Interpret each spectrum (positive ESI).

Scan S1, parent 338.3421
71.086 (1416) (C5H11+)
73.047 (616)
74.097 (630) (C4H12N+)
81.070 (1651) (C6H9+)
83.086 (2976) (C6H11+)
85.101 (962) (C6H13+)
86.060 (469) (C4H8NO+)
91.058 (752)
93.070 (1272) (C7H9+)
95.085 (2173) (C7H11+)
97.065 (746) (C6H9O+)
97.101 (2863) (C7H13+)
100.076 (645) (C5H10NO+)
107.085 (1077) (C8H11+)
109.101 (1116) (C8H13+)
111.080 (969) (C7H11O+)
111.117 (962) (C8H15+)
114.092 (679) (C6H12NO+)
121.101 (823)
123.117 (408) (C9H15+)
125.096 (503) (C8H13O+)
135.117 (1437)
149.132 (1157) (C11H17+)
163.149 (473) (C12H19+)
256.264 (556) (C16H34NO+ (loss of C6H10))
267.000 (738)
281.051 (682)
283.031 (2043)
299.062 (9999)
300.063 (1257)
303.304 (970)
321.316 (1193) (C22H41O+ (loss of NH3))
338.342 (6332) (C22H44NO+ precursor)
Annotation: Ion formula C22H44NO+; adduct and structure open. Confidence 1.00. Elutes at 802 s.

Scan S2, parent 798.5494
81.070 (1157) (C6H9+)
83.086 (629) (C6H11+)
84.044 (418) (C4H6NO+)
95.086 (1245) (C7H11+)
308.294 (649) (C20H38NO+)
326.307 (1063)
520.511 (564)
538.437 (520)
538.519 (9999) (C34H68NO3+)
Annotation: Likely the lipid PI-Cer 34:0;O3 (C40H80NO12P, [M+H]+). Confidence 0.73. Elutes at 786 s.

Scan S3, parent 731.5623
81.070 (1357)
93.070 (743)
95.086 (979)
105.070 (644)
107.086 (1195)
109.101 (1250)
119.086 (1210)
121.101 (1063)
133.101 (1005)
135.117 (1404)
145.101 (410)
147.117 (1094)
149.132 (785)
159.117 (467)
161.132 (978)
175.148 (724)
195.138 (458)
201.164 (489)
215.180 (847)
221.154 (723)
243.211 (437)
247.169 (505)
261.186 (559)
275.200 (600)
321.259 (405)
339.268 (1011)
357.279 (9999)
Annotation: Tentative formulas, best first: C48H75O5+ 0.65. If right, neutral C48H74O5, [M+H]+. Assuming C48H75O5+: peaks explained: 357.279 C24H37O2+, 339.268 C24H35O+, 321.259 C24H33+, 261.186 C17H25O2+, 247.169 C16H23O2+, 243.211 C18H27+, 221.154 C14H21O2+, 215.180 C16H23+, 201.164 C15H21+, 195.138 C12H19O2+, 175.148 C13H19+, 161.132 C12H17+, 159.117 C12H15+, 149.132 C11H17+, 147.117 C11H15+, 145.101 C11H13+, 133.101 C10H13+, 119.086 C9H11+, 109.101 C8H13+, 107.086 C8H11+, 105.070 C8H9+, 95.086 C7H11+, 93.070 C7H9+, 81.070 C6H9+. Elutes at 830 s.

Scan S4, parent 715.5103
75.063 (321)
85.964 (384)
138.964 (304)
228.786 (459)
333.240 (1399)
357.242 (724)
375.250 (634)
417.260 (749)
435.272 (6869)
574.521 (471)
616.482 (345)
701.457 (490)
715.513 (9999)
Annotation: Tentative formulas, best first: C41H72NaO8+ 0.10. Elutes at 784 s.

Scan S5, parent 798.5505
81.070 (1467) (C6H9+)
95.086 (1142) (C7H11+)
266.284 (531) (C18H36N+)
308.295 (536) (C20H38NO+)
312.288 (441)
326.304 (965)
520.507 (781) (C34H66NO2+)
538.519 (9999) (C34H68NO3+)
Annotation: Likely the lipid PI-Cer 34:0;O3 (C40H80NO12P, [M+H]+). Confidence 0.73. Elutes at 784 s.

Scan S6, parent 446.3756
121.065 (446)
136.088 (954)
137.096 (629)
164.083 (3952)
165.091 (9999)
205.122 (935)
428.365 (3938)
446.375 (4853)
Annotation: Tentative formulas, best first: C27H48N3O2+ 0.65. If right, neutral C27H47N3O2, [M+H]+. Assuming C27H48N3O2+: fragments: 428.365 C27H46N3O+, 205.122 C13H17O2+, 165.091 C10H13O2+, 137.096 C9H13O+, 121.065 C8H9O+. Precursor loses H2O to 428.365. Elutes at 791 s.

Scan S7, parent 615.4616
95.086 (410) (C7H11+)
121.102 (439)
195.099 (8598) (C9H16NaO3+)
333.167 (410) (C17H26NaO5+)
335.219 (9701) (C18H32NaO4+)
615.458 (9999) (C36H64NaO6+ precursor)
Annotation: Best ion formula, uncertain: C36H64NaO6+. Confidence 0.74. Elutes at 826 s.

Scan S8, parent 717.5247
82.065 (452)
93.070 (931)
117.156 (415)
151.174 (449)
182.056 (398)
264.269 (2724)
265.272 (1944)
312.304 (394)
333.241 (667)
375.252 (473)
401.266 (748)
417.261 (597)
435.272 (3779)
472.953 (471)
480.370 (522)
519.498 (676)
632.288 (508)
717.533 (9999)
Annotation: Low-mass fragments fit 93.070 C7H9+, 82.065 C5H8N+. Elutes at 831 s.

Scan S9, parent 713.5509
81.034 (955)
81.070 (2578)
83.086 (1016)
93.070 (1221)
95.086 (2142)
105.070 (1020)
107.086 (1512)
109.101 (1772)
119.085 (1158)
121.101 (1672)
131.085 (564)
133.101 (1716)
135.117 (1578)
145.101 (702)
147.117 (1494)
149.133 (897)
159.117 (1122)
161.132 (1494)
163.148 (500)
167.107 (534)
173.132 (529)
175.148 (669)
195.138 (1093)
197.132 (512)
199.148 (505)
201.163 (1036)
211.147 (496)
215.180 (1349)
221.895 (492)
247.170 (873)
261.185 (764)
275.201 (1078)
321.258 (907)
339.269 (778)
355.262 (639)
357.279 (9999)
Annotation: The ion at 357.279 would be the monomer if this is a proton-bound dimer. Tentative formulas, best first: C48H73O4+ 0.66. If right, neutral C48H72O4, [M+H]+. Assuming C48H73O4+: fragment formulas: 357.279 C24H37O2+, 355.262 C24H35O2+, 339.269 C24H35O+, 321.258 C24H33+, 275.201 C18H27O2+, 261.185 C17H25O2+, 247.170 C16H23O2+, 215.180 C16H23+, 201.163 C15H21+, 199.148 C15H19+, 197.132 C15H17+, 195.138 C12H19O2+, 175.148 C13H19+, 173.132 C13H17+, 167.107 C10H15O2+, 163.148 C12H19+, 161.132 C12H17+, 159.117 C12H15+, 149.133 C11H17+, 147.117 C11H15+, 145.101 C11H13+, 133.101 C10H13+, 131.085 C10H11+, 119.085 C9H11+, 109.101 C8H13+, 107.086 C8H11+, 105.070 C8H9+, 95.086 C7H11+, 93.070 C7H9+, 83.086 C6H11+, 81.070 C6H9+, 81.034 C5H5O+. Elutes at 831 s.

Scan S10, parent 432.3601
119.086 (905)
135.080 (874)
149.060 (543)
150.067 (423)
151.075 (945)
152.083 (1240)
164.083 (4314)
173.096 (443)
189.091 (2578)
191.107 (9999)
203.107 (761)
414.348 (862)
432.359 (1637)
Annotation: Tentative formulas, best first: C26H46N3O2+ 0.49. Low-mass fragments fit 135.080 C9H11O+, 119.086 C9H11+. Elutes at 823 s.

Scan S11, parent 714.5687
76.040 (2610) (C2H6NO2+)
79.054 (532) (C6H7+)
81.070 (839) (C6H9+)
93.070 (721) (C7H9+)
95.086 (965) (C7H11+)
105.070 (620) (C8H9+)
107.086 (1141) (C8H11+)
109.101 (1265) (C8H13+)
119.086 (858) (C9H11+)
121.101 (1246)
133.101 (1133) (C10H13+)
135.117 (1217)
145.101 (722) (C11H13+)
147.117 (977) (C11H15+)
149.132 (618) (C11H17+)
157.101 (506) (C12H13+)
158.081 (1555) (C7H12NO3+)
159.117 (1155) (C12H15+)
163.149 (475) (C12H19+)
173.133 (613) (C13H17+)
175.149 (552) (C13H19+)
187.148 (642) (C14H19+)
189.163 (437) (C14H21+)
201.163 (2062) (C15H21+)
213.164 (436) (C16H21+)
215.180 (1509) (C16H23+)
229.159 (406) (C16H21O+)
229.195 (645) (C17H25+)
243.175 (545) (C17H23O+)
321.258 (1199) (C24H33+)
339.268 (2336) (C24H35O+)
414.300 (9999) (C26H40NO3+)
Annotation: C44H76NO6+; most likely C44H75NO6 as [M+H]+. No structure assigned. Likely class: Steroids and steroid derivatives. Confidence 0.79. Elutes at 811 s.
Candidates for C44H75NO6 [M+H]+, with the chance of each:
  0.12 CCCCCCCCC=CCCCCCCCC(=O)OC1CCC2(C)C(CCC3C2CC(O)C2(C)C(C(C)CCC(=O)NCC(=O)O)CCC32)C1 (in silico)
  0.04 CCCCCCCCC=CCCCCCCCC(=O)OC1CC2CC(O)CCC2(C)C2CCC3(C)C(C(C)CCC(=O)NCC(=O)O)CCC3C12 (in silico)
  0.84 not listed

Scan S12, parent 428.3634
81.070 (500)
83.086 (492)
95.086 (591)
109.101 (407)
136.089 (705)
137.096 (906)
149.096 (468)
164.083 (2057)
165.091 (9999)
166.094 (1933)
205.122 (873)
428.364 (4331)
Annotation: Low-mass fragments fit 137.096 C9H13O+, 95.086 C7H11+, 81.070 C6H9+. Elutes at 788 s.

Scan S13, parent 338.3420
71.086 (834) (C5H11+)
72.045 (1072) (C3H6NO+)
79.054 (245) (C6H7+)
81.070 (1308) (C6H9+)
83.049 (209) (C5H7O+)
83.086 (2292) (C6H11+)
85.101 (449) (C6H13+)
86.060 (328) (C4H8NO+)
93.070 (591) (C7H9+)
95.049 (249) (C6H7O+)
95.085 (1195) (C7H11+)
97.065 (537) (C6H9O+)
97.101 (1887) (C7H13+)
100.076 (588) (C5H10NO+)
107.085 (537) (C8H11+)
109.101 (928) (C8H13+)
111.081 (481) (C7H11O+)
111.117 (972) (C8H15+)
114.091 (567) (C6H12NO+)
121.101 (909)
123.117 (461) (C9H15+)
125.096 (249) (C8H13O+)
128.108 (333) (C7H14NO+)
135.117 (704)
137.132 (231) (C10H17+)
139.112 (378) (C9H15O+)
142.122 (254) (C8H16NO+)
149.133 (619) (C11H17+)
163.148 (639) (C12H19+)
177.163 (290) (C13H21+)
212.200 (225) (C13H26NO+)
282.280 (1611) (C18H36NO+ (loss of C4H8))
299.063 (531)
303.304 (788) (C22H39+ (loss of H2O + NH3))
321.315 (1290) (C22H41O+ (loss of NH3))
338.342 (9999) (C22H44NO+ precursor)
Annotation: C22H44NO+; most likely C22H43NO as [M+H]+. No structure assigned. Confidence 0.95. Elutes at 817 s.

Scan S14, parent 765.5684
81.070 (1097) (C6H9+)
83.086 (590) (C6H11+)
93.070 (957) (C7H9+)
95.086 (1732) (C7H11+)
105.070 (843) (C8H9+)
107.086 (1061) (C8H11+)
109.101 (1063) (C8H13+)
119.086 (1134) (C9H11+)
121.101 (1144)
131.086 (476) (C10H11+)
133.100 (778)
135.117 (816)
145.101 (4074) (C11H13+)
147.117 (1761) (C11H15+)
149.133 (1647) (C11H17+)
159.117 (958) (C12H15+)
161.132 (1122) (C12H17+)
163.149 (484) (C12H19+)
185.132 (432) (C14H17+)
199.148 (988) (C15H19+)
201.164 (1095) (C15H21+)
213.164 (645) (C16H21+)
215.180 (1052) (C16H23+)
221.154 (482) (C14H21O2+)
225.164 (586) (C17H21+)
227.179 (623) (C17H23+)
247.169 (508) (C16H23O2+)
275.201 (534) (C18H27O2+)
309.257 (7655) (C23H33+)
319.243 (660) (C24H31+)
337.253 (1608) (C24H33O+)
339.268 (481) (C24H35O+)
355.263 (5712) (C24H35O2+)
357.279 (5927) (C24H37O2+)
373.274 (9999) (C24H37O3+)
391.283 (3537) (C24H39O4+)
Annotation: Best ion formula, uncertain: C48H77O7+. Confidence 0.66. Elutes at 794 s.
Candidates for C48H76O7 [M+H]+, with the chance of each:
  0.15 CC(CCC(=O)OC1CCC2(C)C(CCC3C2CC(O)C2(C)C(C(C)CCC(=O)O)CCC32)C1)C1CCC2C3CCC4CC(O)CCC4(C)C3CC(=O)C12C
  0.04 CC(CCC(=O)O)C1CCC2C3C(O)CC4CC(OC(=O)CCC(C)C5CCC6C7CCC8CC(O)CCC8(C)C7CC(=O)C56C)CCC4(C)C3CCC12C (in silico)
  0.81 not listed

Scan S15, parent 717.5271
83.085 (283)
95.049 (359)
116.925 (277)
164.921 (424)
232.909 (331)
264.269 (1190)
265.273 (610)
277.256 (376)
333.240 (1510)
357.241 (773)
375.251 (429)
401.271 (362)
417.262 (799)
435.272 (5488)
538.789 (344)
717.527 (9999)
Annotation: Low-mass fragments fit 95.049 C6H7O+, 83.085 C6H11+. Elutes at 831 s.

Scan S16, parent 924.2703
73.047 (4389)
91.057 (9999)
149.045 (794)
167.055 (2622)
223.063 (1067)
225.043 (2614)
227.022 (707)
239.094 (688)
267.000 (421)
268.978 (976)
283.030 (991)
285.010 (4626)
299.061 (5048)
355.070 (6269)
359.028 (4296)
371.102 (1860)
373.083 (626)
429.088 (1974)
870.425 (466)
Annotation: Reads as siloxane background ion. Confidence 0.95. Elutes at 809 s.

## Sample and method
Organisms in the study include: Homo sapiens, Solanum lycopersicum
Instrument: Q Exactive
Study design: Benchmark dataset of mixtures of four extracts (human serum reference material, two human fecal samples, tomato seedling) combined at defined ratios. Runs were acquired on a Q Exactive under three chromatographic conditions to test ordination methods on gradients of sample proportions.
Group: mixture percent fecal 1_fecal 2_tomato_serum: 50_50_0_0
Extract: 70/30 methanol/water, SPE
Method: C18-polar chromatography, positive mode, Q Exactive
Material: mixture of extracts
Dataset: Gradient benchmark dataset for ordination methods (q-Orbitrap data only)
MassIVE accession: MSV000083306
